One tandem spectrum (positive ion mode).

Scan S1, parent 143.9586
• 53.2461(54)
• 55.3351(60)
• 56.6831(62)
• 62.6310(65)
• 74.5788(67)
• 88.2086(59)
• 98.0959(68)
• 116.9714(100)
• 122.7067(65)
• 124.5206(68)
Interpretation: Likely inorganic or metal-containing ion. This scan alone may not settle the call. The spectrum may be mixed. Elutes at 11.4 min. Energy setting: 35.

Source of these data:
Organism: Homo sapiens
Acquired on: Obitrap ID-X Tribrid
Decomposition stage: Skeletonised
Clinical group: deceased body donor
Method: HILIC, positive ESI, metabolomics
Material: tibial bone
Time: 219 days post-mortem
Project: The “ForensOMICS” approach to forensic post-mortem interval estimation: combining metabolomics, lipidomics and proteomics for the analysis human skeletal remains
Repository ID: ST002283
